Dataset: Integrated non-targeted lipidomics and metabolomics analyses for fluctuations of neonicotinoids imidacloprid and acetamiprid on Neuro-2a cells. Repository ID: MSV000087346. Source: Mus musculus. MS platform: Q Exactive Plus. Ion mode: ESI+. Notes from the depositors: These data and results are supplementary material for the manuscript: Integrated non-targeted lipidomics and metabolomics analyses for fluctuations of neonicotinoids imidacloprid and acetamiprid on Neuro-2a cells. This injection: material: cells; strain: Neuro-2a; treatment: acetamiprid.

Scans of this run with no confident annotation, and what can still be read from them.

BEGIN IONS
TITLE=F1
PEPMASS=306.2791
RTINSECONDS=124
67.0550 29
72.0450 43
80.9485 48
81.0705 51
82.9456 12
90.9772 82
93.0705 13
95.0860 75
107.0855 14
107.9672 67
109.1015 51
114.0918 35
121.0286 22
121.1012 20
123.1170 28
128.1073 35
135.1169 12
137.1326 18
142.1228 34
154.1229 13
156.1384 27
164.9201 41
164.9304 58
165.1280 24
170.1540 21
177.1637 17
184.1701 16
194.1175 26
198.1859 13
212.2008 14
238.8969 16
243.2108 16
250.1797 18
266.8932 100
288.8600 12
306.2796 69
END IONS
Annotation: Best ion formula, uncertain: C20H36NO+.
Peak formulas, by exact mass: m/z 306.2796 C20H36NO+ (precursor) | m/z 243.2108 C18H27+ | m/z 212.2008 C13H26NO+ | m/z 198.1859 C12H24NO+ | m/z 184.1701 C11H22NO+ | m/z 177.1637 C13H21+ | m/z 170.1540 C10H20NO+ | m/z 165.1280 C11H17O+ | m/z 156.1384 C9H18NO+ | m/z 154.1229 C9H16NO+ | m/z 142.1228 C8H16NO+ | m/z 137.1326 C10H17+ | m/z 135.1169 C10H15+ | m/z 128.1073 C7H14NO+ | m/z 121.1012 C9H13+ | m/z 114.0918 C6H12NO+ | m/z 109.1015 C8H13+ | m/z 107.0855 C8H11+ | m/z 95.0860 C7H11+ | m/z 93.0705 C7H9+ | m/z 81.0705 C6H9+ | m/z 72.0450 C3H6NO+ | m/z 67.0550 C5H7+

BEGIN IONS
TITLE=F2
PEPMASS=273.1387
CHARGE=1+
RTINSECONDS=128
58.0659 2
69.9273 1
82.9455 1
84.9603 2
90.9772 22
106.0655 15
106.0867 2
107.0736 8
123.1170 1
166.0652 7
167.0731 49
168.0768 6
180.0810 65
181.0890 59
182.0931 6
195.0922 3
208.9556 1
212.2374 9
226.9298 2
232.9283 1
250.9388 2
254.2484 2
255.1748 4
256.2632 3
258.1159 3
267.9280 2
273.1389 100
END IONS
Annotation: Best ion formula, uncertain: C19H17N2+.
Possible structures for C19H16N2 [M+H]+ (probability): N-methyl-N-phenylcarbazol-9-amine, CN(c1ccccc1)n1c2ccccc2c2ccccc21, p=44% | something else, p=56%
Peak formulas, by exact mass: m/z 273.1389 C19H17N2+ (precursor) | m/z 181.0890 C13H11N+• | m/z 180.0810 C13H10N+ | m/z 167.0731 C12H9N+• | m/z 166.0652 C12H8N+ | m/z 107.0736 C7H9N+• | m/z 106.0655 C7H8N+

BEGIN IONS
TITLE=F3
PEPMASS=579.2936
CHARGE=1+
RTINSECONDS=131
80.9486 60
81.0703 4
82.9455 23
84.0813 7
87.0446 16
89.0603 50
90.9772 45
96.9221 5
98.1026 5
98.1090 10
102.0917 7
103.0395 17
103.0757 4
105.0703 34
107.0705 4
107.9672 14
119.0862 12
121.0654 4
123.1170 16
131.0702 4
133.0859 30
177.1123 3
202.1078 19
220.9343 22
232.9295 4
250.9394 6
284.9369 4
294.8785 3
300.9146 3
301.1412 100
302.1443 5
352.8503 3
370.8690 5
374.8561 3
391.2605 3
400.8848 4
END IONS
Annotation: Best ion formula, uncertain: C32H44NaO8+. This scan alone may not settle the call.
Peak formulas, by exact mass: m/z 301.1412 C16H22NaO4+ | m/z 121.0654 C8H9O+ | m/z 119.0862 C9H11+ | m/z 105.0703 C8H9+ | m/z 103.0395 C4H7O3+ | m/z 87.0446 C4H7O2+

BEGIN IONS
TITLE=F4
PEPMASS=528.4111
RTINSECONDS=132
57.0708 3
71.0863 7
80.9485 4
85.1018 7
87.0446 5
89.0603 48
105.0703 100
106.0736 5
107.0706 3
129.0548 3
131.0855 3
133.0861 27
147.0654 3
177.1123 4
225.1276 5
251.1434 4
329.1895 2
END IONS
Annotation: C26H58NO9+; most likely C26H54O9 as [M+NH4]+. No structure assigned.
Possible structures for C26H54O9 [M+NH4]+ (probability): CCCCCCCCCCOCCOCCOCCOCCOCCOCCOCCOCCO, p=50% | CC(C)CCCCCCCOCCOCCOCCOCCOCCOCCOCCOCCO, p=4% | something else, p=46%
Peak formulas, by exact mass: m/z 225.1276 C16H17O+ | m/z 133.0861 C6H13O3+ | m/z 105.0703 C8H9+ | m/z 89.0603 C4H9O2+ | m/z 87.0446 C4H7O2+ | m/z 85.1018 C6H13+ | m/z 71.0863 C5H11+

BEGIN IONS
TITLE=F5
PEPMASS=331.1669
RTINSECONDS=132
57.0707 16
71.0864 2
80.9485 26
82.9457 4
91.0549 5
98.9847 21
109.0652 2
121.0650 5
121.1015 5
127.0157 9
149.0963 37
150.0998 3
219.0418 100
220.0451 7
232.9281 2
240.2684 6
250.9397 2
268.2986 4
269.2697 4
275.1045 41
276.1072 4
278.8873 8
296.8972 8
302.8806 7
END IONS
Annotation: C16H28O5P+; most likely C16H27O5P as [M+H]+. No structure assigned. Likely class: Organic phosphoric acids and derivatives. This scan alone may not settle the call.
Possible structures for C16H27O5P [M+H]+ (probability): (3,5-ditert-butyl-4-hydroxyphenyl) dimethyl phosphate, COP(=O)(OC)Oc1cc(C(C)(C)C)c(O)c(C(C)(C)C)c1, p=45% | something else, p=55%
Peak formulas, by exact mass: m/z 275.1045 C12H20O5P+ | m/z 219.0418 C8H12O5P+ | m/z 149.0963 C10H13O+ | m/z 127.0157 C2H8O4P+ | m/z 121.1015 C9H13+ | m/z 121.0650 C8H9O+ | m/z 98.9847 H4O4P+ | m/z 91.0549 C7H7+ | m/z 57.0707 C4H9+

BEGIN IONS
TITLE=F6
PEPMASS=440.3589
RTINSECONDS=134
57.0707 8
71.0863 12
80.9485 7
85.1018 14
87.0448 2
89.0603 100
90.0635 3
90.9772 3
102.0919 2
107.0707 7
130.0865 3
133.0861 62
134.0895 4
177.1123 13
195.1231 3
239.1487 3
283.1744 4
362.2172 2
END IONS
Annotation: [M+NH4]+ of C22H46O7; a weak lead is CCCCCCCCCCOCCOCCOCCOCCOCCOCCO or something close to it. Likely class: Organooxygen compounds.
Possible structures for C22H46O7 [M+NH4]+ (probability): CCCCCCCCCCOCCOCCOCCOCCOCCOCCO, p=62% | CC(C)CCCCCCCOCCOCCOCCOCCOCCOCCO, p=6% | something else, p=32%
Peak formulas, by exact mass: m/z 177.1123 C8H17O4+ | m/z 133.0861 C6H13O3+ | m/z 107.0707 C4H11O3+ | m/z 89.0603 C4H9O2+ | m/z 85.1018 C6H13+ | m/z 71.0863 C5H11+ | m/z 57.0707 C4H9+

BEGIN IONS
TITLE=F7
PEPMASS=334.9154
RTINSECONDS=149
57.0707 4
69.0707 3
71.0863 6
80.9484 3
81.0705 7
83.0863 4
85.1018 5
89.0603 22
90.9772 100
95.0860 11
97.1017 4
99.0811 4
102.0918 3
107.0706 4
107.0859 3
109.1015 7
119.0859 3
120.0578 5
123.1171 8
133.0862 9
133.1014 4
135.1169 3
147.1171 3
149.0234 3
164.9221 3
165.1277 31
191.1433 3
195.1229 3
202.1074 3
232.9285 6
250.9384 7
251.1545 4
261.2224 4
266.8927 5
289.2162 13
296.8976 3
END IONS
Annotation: Low-mass fragments fit 133.0862 C6H13O3+, 109.1015 C8H13+, 95.0860 C7H11+, 89.0603 C4H9O2+, 81.0705 C6H9+.

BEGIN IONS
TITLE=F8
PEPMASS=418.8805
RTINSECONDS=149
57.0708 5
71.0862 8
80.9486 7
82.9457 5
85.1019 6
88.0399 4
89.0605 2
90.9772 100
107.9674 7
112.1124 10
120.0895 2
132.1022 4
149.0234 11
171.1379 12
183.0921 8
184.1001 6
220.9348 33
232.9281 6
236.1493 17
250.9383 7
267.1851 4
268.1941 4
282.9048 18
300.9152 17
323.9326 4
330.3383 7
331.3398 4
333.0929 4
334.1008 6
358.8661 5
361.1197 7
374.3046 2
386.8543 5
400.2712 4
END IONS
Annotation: Reads as inorganic or metal-containing ion.

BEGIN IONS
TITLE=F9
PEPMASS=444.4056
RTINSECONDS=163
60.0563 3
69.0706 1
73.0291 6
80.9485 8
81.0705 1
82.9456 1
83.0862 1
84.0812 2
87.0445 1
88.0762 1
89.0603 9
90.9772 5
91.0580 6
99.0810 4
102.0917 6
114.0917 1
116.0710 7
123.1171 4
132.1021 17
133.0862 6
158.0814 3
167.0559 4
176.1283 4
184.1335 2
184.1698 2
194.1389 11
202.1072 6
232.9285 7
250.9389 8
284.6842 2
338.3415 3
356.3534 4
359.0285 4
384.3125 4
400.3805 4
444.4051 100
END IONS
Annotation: Best ion formula, uncertain: C26H54NO4+.
Possible structures for C26H54NO4 [M]+ (probability): CCCCCCCCC=CCCCCCCCC[N+](CCO)(CCO)CCOCCO (in silico), p=15% | something else, p=85%
Peak formulas, by exact mass: m/z 444.4051 C26H54NO4+ (precursor) | m/z 400.3805 C24H50NO3+ | m/z 356.3534 C22H46NO2+ | m/z 194.1389 C8H20NO4+ | m/z 184.1698 C11H22NO+ | m/z 184.1335 C10H18NO2+ | m/z 176.1283 C8H18NO3+ | m/z 158.0814 C7H12NO3+ | m/z 132.1021 C6H14NO2+ | m/z 116.0710 C5H10NO2+ | m/z 114.0917 C6H12NO+ | m/z 102.0917 C5H12NO+ | m/z 99.0810 C6H11O+ | m/z 88.0762 C4H10NO+ | m/z 87.0445 C4H7O2+ | m/z 84.0812 C5H10N+ | m/z 83.0862 C6H11+ | m/z 81.0705 C6H9+ | m/z 73.0291 C3H5O2+ | m/z 69.0706 C5H9+

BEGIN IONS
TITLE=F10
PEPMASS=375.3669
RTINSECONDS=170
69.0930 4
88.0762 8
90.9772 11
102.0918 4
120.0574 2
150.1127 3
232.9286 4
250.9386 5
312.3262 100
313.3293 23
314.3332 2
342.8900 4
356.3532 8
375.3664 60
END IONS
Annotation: [M+H]+ of C22H47NO3; a weak lead is 2-[hexadecyl-[2-(2-hydroxyethoxy)ethyl]amino]ethanol, CCCCCCCCCCCCCCCCN(CCO)CCOCCO or something close to it. The selected precursor is its M+1 isotope peak.

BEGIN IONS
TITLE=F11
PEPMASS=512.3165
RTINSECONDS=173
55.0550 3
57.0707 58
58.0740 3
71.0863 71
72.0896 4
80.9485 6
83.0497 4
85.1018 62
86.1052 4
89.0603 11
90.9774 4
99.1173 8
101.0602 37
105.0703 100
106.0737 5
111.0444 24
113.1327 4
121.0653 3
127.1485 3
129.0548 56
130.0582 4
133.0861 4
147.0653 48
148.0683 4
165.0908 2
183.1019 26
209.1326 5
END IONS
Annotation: Low-mass fragments fit 129.0548 C6H9O3+, 111.0444 C6H7O2+, 105.0703 C8H9+, 101.0602 C5H9O2+, 99.1173 C7H15+, 89.0603 C4H9O2+, 85.1018 C6H13+, 71.0863 C5H11+.

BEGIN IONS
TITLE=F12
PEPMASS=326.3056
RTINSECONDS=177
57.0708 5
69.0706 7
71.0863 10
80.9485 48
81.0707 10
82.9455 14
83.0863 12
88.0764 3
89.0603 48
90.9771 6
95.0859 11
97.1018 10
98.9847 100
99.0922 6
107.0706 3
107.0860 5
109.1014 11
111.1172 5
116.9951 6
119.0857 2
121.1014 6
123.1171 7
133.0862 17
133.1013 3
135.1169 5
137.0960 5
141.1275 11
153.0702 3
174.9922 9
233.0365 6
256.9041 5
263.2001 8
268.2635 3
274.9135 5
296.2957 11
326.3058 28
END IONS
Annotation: C20H40NO2+; most likely C20H36O2 as [M+NH4]+. No structure assigned. Much of the strong signal is not assigned to this ion.

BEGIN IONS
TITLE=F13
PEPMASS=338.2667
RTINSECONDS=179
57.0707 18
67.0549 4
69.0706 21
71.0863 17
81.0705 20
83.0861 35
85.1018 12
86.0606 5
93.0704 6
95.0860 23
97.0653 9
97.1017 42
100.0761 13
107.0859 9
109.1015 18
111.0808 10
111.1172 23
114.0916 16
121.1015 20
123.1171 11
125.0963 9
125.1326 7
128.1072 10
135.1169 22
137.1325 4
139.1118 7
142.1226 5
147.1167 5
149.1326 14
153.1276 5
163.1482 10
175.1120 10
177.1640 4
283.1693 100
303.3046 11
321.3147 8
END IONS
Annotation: Ion formula C18H37NNaO3+; adduct and structure open. Another ion of the same compound would help confirm this.
Peak formulas, by exact mass: m/z 177.1640 C13H21+ | m/z 163.1482 C12H19+ | m/z 153.1276 C10H17O+ | m/z 149.1326 C11H17+ | m/z 147.1167 C11H15+ | m/z 142.1226 C8H16NO+ | m/z 139.1118 C9H15O+ | m/z 137.1325 C10H17+ | m/z 135.1169 C10H15+ | m/z 128.1072 C7H14NO+ | m/z 125.1326 C9H17+ | m/z 125.0963 C8H13O+ | m/z 121.1015 C9H13+ | m/z 114.0916 C6H12NO+ | m/z 111.1172 C8H15+ | m/z 111.0808 C7H11O+ | m/z 109.1015 C8H13+ | m/z 107.0859 C8H11+ | m/z 100.0761 C5H10NO+ | m/z 97.1017 C7H13+ | m/z 97.0653 C6H9O+ | m/z 95.0860 C7H11+ | m/z 93.0704 C7H9+ | m/z 86.0606 C4H8NO+ | m/z 85.1018 C6H13+ | m/z 83.0861 C6H11+ | m/z 81.0705 C6H9+ | m/z 71.0863 C5H11+ | m/z 69.0706 C5H9+ | m/z 67.0549 C5H7+ | m/z 57.0707 C4H9+

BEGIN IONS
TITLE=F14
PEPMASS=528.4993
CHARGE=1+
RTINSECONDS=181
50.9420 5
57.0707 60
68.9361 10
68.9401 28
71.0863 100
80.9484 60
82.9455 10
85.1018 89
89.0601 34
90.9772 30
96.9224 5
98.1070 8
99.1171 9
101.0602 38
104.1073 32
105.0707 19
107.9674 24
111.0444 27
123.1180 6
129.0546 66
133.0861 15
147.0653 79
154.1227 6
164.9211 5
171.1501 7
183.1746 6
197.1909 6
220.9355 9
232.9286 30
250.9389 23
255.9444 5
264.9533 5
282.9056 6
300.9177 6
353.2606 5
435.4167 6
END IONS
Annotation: Best ion formula, uncertain: C32H66NO4+. Another ion of the same compound would help confirm this.
Peak formulas, by exact mass: m/z 197.1909 C13H25O+ | m/z 183.1746 C12H23O+ | m/z 154.1227 C9H16NO+ | m/z 147.0653 C6H11O4+ | m/z 129.0546 C6H9O3+ | m/z 111.0444 C6H7O2+ | m/z 105.0707 C8H9+ | m/z 101.0602 C5H9O2+ | m/z 99.1171 C7H15+ | m/z 85.1018 C6H13+ | m/z 71.0863 C5H11+ | m/z 57.0707 C4H9+

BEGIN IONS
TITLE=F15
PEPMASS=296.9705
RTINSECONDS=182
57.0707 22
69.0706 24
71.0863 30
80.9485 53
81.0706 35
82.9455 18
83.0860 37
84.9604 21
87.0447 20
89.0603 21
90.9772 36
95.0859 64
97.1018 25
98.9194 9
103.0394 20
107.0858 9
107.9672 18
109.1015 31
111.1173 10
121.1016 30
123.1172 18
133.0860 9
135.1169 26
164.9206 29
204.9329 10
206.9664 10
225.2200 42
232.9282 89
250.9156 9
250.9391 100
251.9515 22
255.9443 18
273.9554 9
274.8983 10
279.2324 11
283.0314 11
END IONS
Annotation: Low-mass fragments fit 95.0859 C7H11+, 89.0603 C4H9O2+, 87.0447 C4H7O2+, 83.0860 C6H11+, 81.0706 C6H9+, 71.0863 C5H11+, 69.0706 C5H9+.

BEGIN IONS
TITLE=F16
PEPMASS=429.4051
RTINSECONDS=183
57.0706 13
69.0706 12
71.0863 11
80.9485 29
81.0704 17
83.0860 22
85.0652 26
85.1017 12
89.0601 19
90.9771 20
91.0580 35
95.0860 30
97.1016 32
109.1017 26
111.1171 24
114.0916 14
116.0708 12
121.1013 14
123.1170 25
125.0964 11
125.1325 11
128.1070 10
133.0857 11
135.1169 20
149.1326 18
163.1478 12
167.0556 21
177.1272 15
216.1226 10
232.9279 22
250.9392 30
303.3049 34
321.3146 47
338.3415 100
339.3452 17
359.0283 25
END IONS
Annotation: Best ion formula, uncertain: C25H53N2O3+.
Peak formulas, by exact mass: m/z 303.3049 C22H39+ | m/z 177.1272 C12H17O+ | m/z 163.1478 C12H19+ | m/z 149.1326 C11H17+ | m/z 135.1169 C10H15+ | m/z 128.1070 C7H14NO+ | m/z 125.1325 C9H17+ | m/z 125.0964 C8H13O+ | m/z 121.1013 C9H13+ | m/z 116.0708 C5H10NO2+ | m/z 114.0916 C6H12NO+ | m/z 111.1171 C8H15+ | m/z 109.1017 C8H13+ | m/z 97.1016 C7H13+ | m/z 95.0860 C7H11+ | m/z 85.1017 C6H13+ | m/z 85.0652 C5H9O+ | m/z 83.0860 C6H11+ | m/z 81.0704 C6H9+ | m/z 71.0863 C5H11+ | m/z 69.0706 C5H9+ | m/z 57.0706 C4H9+
